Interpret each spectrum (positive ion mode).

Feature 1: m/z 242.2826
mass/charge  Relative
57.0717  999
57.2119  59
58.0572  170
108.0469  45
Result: Ion formula C16H36N+; adduct and structure open. Some main peaks are unassigned, so the spectrum may be mixed. Retention 389 s.

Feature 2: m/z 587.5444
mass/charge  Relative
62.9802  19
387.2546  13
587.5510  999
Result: Ion formula C36H72N2NaO2+; adduct and structure open. This ion alone may not settle the call. Retention 356 s.

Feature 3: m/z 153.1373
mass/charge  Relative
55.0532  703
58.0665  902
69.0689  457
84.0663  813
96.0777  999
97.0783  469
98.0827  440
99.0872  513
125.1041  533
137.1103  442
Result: Ion formula C9H17N2+; adduct and structure open. A better scan would help confirm this. Retention 422 s.
Assigned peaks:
  55.0532 C4H7+
  58.0665 C3H8N+
  69.0689 C5H9+

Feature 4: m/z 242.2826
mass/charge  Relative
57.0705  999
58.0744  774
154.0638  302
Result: Ion formula C16H36N+; adduct and structure open. Some main peaks are unassigned, so the spectrum may be mixed. Retention 426 s.

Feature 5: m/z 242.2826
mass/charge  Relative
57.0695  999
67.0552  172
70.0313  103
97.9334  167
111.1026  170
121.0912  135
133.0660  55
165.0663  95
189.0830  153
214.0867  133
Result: Ion formula C16H36N+; adduct and structure open. Retention 400 s.

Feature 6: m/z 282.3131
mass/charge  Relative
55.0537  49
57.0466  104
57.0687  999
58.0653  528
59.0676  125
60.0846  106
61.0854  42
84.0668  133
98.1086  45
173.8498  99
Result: Best ion formula, uncertain: C19H40N+. A better scan would help confirm this. Retention 410 s.
Assigned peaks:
  55.0537 C4H7+
  57.0687 C4H9+
  58.0653 C3H8N+

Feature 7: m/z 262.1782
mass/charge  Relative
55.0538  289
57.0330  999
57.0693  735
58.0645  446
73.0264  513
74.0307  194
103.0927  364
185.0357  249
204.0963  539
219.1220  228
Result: Best ion formula, uncertain: C16H24NO2+. Retention 416 s.
Assigned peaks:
  55.0538 C4H7+
  57.0330 C3H5O+
  57.0693 C4H9+
  58.0645 C3H8N+
  73.0264 C3H5O2+

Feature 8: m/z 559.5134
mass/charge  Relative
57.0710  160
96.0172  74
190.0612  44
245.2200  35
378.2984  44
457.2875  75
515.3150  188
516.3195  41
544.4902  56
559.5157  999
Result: By mass alone: 96.0172 C3H2N3O+, 57.0710 C4H9+. No formula scored well. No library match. Retention 414 s.

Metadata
The study covers: Scopulariopsis sp, Beauveria sp.
MS platform: 6545 Quadrupole Time-of-Flight
Extract: ethyl acetate
Strain: CMB-F338
Material: fungal culture extract
Project: FISH LIBRARY Lipodepsipeptides
MassIVE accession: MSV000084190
